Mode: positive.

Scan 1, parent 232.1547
**≤ 25 %** 84.0813 [C5H10N+ (C6H12O4 lost)] 87.0276 103.0543 [C8H7+ (C3H15NO4 lost)] 115.0226 129.0788 136.0781 138.0384 140.0697 141.0759 156.0782 184.0442
**> 25 %** 85.0287 [C4H5O2+ (C7H17NO2 lost)] 100.0219 126.0563
-> Tentative composition C11H22NO4+. tR 91 s.

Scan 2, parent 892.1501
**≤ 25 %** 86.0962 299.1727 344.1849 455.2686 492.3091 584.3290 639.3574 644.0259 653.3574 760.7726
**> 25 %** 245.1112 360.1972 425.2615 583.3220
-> Small ions: 86.0962 C5H12N+. Commonly read as 86.0962 (leucine or isoleucine immonium), though other structures fit. Formula: undetermined. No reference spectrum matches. tR 223 s.

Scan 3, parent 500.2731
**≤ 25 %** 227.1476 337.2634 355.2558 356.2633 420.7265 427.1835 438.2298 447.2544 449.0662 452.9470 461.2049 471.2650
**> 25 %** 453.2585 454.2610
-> Tentative composition C29H39O7+. What was isolated is the M+1 isotope of that ion. tR 298 s.

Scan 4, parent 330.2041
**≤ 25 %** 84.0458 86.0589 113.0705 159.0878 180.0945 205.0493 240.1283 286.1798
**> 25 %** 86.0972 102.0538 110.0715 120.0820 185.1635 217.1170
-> Tentative composition C15H28N3O5+. This scan alone may not settle the call. tR 132 s.

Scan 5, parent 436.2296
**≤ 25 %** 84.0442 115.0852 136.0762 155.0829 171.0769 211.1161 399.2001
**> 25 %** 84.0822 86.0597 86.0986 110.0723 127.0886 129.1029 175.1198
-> Small ions: 136.0762 C8H10NO+, 129.1029 C6H13N2O+, 86.0597 C4H8NO+, 84.0442 C4H6NO+. Commonly read as 136.0762 (tyrosine immonium), 84.0442 (glutamate or glutamine fragment), though other structures fit. Formula: undetermined. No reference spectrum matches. tR 135 s.

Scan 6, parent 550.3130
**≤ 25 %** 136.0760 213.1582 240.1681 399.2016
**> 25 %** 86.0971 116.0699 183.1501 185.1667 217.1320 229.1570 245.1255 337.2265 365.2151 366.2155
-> Small ions: 136.0760 C8H10NO+, 116.0699 C5H10NO2+, 86.0971 C5H12N+. Commonly read as 136.0760 (tyrosine immonium), 86.0971 (leucine or isoleucine immonium), though other structures fit. Formula: undetermined. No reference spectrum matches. tR 200 s.

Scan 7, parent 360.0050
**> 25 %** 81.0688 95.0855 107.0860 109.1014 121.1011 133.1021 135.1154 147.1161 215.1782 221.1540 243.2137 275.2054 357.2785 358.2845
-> Small ions: 147.1161 C11H15+, 133.1021 C10H13+, 121.1011 C9H13+, 109.1014 C8H13+, 107.0860 C8H11+, 95.0855 C7H11+. Formula: undetermined. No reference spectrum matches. tR 364 s.

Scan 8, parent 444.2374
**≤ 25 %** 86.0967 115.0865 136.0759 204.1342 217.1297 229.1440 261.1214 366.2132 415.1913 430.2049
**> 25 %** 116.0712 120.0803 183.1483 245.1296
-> Small ions: 136.0759 C8H10NO+, 120.0803 C8H10N+, 116.0712 C5H10NO2+, 115.0865 C5H11N2O+, 86.0967 C5H12N+. Commonly read as 136.0759 (tyrosine immonium), 120.0803 (phenylalanine immonium), though other structures fit. Formula: undetermined. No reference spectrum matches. tR 180 s.

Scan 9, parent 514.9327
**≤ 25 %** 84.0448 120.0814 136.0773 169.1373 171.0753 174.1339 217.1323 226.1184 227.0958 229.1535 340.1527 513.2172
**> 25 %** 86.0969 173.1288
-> Small ions: 120.0814 C8H10N+, 86.0969 C5H12N+, 84.0448 C4H6NO+. Commonly read as 120.0814 (phenylalanine immonium), 86.0969 (leucine or isoleucine immonium), though other structures fit. Formula: undetermined. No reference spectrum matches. tR 162 s.

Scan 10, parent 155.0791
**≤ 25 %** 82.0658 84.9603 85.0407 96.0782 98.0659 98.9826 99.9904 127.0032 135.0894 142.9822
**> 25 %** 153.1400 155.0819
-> Formula: undetermined. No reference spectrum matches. tR 307 s.

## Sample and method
Sample origin: Cutibacterium acnes
Instrument: maXis
Study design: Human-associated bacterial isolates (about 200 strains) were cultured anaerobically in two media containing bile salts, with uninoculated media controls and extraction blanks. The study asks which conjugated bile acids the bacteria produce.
Strain: Propionibacterium acnes HL002PA2
Medium: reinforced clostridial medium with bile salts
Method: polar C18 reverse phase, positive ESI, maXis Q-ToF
Extract: methanol
Time: 72 h anaerobic incubation
Material: bacterial culture
Data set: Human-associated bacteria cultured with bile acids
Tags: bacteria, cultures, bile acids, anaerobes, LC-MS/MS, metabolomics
